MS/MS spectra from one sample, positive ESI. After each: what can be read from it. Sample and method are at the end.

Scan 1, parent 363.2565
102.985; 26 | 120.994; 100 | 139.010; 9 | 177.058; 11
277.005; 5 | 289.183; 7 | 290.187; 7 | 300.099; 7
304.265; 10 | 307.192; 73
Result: Assigned ions: 307.192 C15H31O4S+, 289.183 C15H29O3S+, 177.058 C7H13O3S+, 120.994 C3H5O3S+, 102.985 C3H3O2S+. C19H39O4S+; most likely C19H38O4S as [M+H]+. No structure assigned. Elutes at 436 s.

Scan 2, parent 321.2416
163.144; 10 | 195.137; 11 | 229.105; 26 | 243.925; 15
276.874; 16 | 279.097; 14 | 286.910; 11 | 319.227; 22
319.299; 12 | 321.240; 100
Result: Best ion formula, uncertain: C18H34NaO3+. Another ion of the same compound would help confirm this. Elutes at 445 s.

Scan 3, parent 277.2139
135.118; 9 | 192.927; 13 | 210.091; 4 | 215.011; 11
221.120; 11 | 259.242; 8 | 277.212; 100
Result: Composition C16H30NaO2+; not identified further. Another ion of the same compound would help confirm this. Elutes at 423 s.

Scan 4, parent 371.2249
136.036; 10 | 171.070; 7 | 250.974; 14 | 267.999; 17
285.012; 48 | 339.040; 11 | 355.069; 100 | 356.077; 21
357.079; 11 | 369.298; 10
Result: Best ion formula, uncertain: C23H31O4+. A better scan would help confirm this. Much of the strong signal is not assigned to this ion. Elutes at 448 s.

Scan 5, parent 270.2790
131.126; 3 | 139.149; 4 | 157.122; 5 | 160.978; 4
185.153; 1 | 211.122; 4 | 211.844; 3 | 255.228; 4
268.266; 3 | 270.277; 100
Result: Best ion formula, uncertain: C17H36NO+. A better scan would help confirm this. Elutes at 437 s.

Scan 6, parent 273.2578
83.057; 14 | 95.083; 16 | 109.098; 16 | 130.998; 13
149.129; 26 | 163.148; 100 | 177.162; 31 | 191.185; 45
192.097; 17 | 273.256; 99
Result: Composition C20H33+; not identified further. Much of the strong signal is not assigned to this ion. Elutes at 444 s.

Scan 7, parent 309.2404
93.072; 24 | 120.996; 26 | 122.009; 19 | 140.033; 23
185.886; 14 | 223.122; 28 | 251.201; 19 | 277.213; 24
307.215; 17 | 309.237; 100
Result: Best ion formula, uncertain: C17H34NaO3+. Another ion of the same compound would help confirm this. Elutes at 416 s.

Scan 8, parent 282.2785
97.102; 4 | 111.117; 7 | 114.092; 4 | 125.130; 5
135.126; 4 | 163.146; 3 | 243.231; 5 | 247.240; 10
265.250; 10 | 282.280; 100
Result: Main product ions: 247.240 C18H31+, 114.092 C6H12NO+, 111.117 C8H15+, 97.102 C7H13+. Composition C18H36NO+; not identified further. Elutes at 430 s.

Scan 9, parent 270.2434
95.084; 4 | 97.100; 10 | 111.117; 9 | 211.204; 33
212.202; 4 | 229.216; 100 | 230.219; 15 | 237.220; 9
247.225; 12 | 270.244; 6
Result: Best ion formula, uncertain: C16H32NO2+. Elutes at 416 s.

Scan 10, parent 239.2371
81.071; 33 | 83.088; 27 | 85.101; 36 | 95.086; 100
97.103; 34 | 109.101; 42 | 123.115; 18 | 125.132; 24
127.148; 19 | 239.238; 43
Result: C16H31O+; most likely C16H32O2 as [M+H-H2O]+. No structure assigned. Class: Fatty Acyls. A better scan would help confirm this. Elutes at 454 s.
Possible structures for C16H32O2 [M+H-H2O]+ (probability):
Palmitic acid, CCCCCCCCCCCCCCCC(=O)O 0.30
1-hydroxyhexadecan-4-one, CCCCCCCCCCCCC(=O)CCCO 0.04
not listed 0.66

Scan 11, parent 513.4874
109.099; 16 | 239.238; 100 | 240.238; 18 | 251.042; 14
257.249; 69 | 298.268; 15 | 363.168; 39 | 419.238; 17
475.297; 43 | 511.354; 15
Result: Best ion formula, uncertain: C32H65O4+. Much of the strong signal is not assigned to this ion. Elutes at 454 s.

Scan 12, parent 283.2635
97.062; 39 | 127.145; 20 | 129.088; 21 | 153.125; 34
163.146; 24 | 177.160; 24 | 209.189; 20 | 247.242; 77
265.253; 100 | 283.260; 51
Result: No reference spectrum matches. No formula scored well. Neutral losses: H2O to 265.253, 2 H2O to 247.242. Elutes at 457 s.

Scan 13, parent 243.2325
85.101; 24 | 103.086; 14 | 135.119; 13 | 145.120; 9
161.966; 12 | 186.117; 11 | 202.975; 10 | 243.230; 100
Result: Best ion formula, uncertain: C15H31O2+. Elutes at 428 s.

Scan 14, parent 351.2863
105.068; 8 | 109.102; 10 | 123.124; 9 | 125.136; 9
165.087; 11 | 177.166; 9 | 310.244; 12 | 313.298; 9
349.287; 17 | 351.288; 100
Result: Best ion formula, uncertain: C20H40NaO3+. Another ion of the same compound would help confirm this. Elutes at 457 s.

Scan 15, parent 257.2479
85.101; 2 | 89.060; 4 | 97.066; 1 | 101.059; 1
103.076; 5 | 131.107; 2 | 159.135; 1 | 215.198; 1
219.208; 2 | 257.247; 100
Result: Fragment formulas: 131.107 C7H15O2+, 103.076 C5H11O2+, 85.101 C6H13+. [M+H]+ of C16H32O2; a weak lead is Palmitic acid, CCCCCCCCCCCCCCCC(=O)O or something close to it. Class: Fatty Acyls. Elutes at 451 s.
Possible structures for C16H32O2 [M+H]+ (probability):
Palmitic acid, CCCCCCCCCCCCCCCC(=O)O 0.27
not listed 0.73

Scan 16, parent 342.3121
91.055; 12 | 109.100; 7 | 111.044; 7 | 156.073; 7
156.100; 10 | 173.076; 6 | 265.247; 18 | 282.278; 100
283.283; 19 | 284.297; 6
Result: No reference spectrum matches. Formula candidates: C19H40N3O2+ 0.12. Fragments with one fitting formula: 109.100 C8H13+, 91.055 C7H7+. Elutes at 439 s.

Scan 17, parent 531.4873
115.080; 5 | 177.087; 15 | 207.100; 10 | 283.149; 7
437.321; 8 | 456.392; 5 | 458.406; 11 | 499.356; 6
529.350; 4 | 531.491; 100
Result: Best ion formula, uncertain: C34H63N2O2+. A better scan would help confirm this. Elutes at 444 s.

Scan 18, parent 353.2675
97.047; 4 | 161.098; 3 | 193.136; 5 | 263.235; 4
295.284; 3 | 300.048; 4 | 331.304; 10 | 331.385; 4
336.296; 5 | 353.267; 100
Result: Composition C19H38NaO4+; not identified further. Another ion of the same compound would help confirm this. Elutes at 430 s.

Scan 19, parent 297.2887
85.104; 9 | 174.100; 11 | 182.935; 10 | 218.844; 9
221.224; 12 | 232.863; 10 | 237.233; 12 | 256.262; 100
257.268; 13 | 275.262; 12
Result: Best ion formula, uncertain: C18H37N2O+. A better scan would help confirm this. Elutes at 426 s.

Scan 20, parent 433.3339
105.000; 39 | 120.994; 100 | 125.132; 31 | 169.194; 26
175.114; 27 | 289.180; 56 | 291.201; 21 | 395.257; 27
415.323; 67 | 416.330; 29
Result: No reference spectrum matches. No formula scored well. Neutral losses: H2O to 415.323. Fragments with one fitting formula: 169.194 C12H25+, 125.132 C9H17+. Elutes at 453 s.

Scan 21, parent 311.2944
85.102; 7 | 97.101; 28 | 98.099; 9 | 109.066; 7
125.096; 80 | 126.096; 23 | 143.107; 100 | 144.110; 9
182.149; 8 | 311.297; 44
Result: C20H39O2+; most likely C20H38O2 as [M+H]+. No structure assigned. A better scan would help confirm this. Elutes at 456 s.

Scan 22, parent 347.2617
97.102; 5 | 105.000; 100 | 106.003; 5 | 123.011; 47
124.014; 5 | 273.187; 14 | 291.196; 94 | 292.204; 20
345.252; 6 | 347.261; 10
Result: Best ion formula, uncertain: C19H39O3S+. A better scan would help confirm this. Elutes at 422 s.

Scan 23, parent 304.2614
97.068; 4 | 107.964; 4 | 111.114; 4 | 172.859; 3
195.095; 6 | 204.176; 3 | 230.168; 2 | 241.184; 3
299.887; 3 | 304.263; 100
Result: Composition C18H35NNaO+; not identified further. Another ion of the same compound would help confirm this. Elutes at 434 s.

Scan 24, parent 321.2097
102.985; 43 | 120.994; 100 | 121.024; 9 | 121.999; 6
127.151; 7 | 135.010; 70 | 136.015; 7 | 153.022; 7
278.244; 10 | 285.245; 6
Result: C16H33O4S+; most likely C16H32O4S as [M+H]+. No structure assigned. A better scan would help confirm this. Elutes at 424 s.

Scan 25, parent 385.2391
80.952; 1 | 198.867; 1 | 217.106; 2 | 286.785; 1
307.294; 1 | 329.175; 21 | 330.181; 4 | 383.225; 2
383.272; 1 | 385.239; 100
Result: Best ion formula, uncertain: C24H33O4+. A better scan would help confirm this. Elutes at 435 s.

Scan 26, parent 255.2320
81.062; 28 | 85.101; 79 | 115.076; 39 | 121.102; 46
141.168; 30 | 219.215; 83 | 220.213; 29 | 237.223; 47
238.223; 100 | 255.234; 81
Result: Fragment formulas: 121.102 C9H13+, 115.076 C6H11O2+, 85.101 C6H13+. C16H31O2+; most likely C16H30O2 as [M+H]+. No structure assigned. Elutes at 437 s.

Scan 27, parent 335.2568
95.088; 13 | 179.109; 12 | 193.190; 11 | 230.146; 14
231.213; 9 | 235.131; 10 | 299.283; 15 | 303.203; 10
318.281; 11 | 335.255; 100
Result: Best ion formula, uncertain: C19H36NaO3+. Another ion of the same compound would help confirm this. Elutes at 456 s.

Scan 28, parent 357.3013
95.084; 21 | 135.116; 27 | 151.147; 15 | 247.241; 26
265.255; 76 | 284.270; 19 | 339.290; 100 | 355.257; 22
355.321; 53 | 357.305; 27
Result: C21H41O4+; most likely C21H40O4 as [M+H]+. No structure assigned. Elutes at 437 s.

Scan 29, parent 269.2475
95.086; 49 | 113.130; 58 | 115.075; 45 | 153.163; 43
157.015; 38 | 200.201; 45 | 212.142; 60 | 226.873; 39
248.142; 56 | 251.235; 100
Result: Best ion formula, uncertain: C17H33O2+. Elutes at 443 s.

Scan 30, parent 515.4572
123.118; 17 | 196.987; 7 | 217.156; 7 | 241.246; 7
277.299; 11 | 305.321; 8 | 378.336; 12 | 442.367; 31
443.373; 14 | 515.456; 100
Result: Peaks explained: 442.367 C29H48NO2+, 378.336 C24H44NO2+, 305.321 C22H41+. Best ion formula, uncertain: C33H59N2O2+. Elutes at 427 s.

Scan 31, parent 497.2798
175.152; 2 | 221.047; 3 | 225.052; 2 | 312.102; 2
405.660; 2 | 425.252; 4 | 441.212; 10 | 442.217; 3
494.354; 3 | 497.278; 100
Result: Composition C28H43NaO4P+; not identified further. Another ion of the same compound would help confirm this. Elutes at 455 s.

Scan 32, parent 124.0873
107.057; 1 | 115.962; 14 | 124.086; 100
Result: Best ion formula, uncertain: C6H10N3+. A better scan would help confirm this. Elutes at 442 s.

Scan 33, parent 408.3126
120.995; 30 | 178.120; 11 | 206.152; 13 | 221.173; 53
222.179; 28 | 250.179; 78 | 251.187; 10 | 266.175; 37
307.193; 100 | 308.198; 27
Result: Best ion formula, uncertain: C24H42NO4+. A better scan would help confirm this. Elutes at 451 s.

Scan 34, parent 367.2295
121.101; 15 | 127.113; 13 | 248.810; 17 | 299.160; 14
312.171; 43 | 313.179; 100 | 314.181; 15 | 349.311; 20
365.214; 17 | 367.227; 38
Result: Best ion formula, uncertain: C24H31O3+. A better scan would help confirm this. Elutes at 421 s.

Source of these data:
Species: Homo sapiens
Instrument: maXis
Study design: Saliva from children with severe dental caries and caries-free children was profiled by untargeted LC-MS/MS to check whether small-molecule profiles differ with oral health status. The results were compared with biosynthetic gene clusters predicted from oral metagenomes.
This injection: material: saliva; clinical group: healthy, caries free; dentition stage: Mixed; extract: methanol-water (4:1); method: C18 reverse phase, ESI positive, maXis
Data set: Children Saliva
Keywords: Saliva Childhood Caries Health
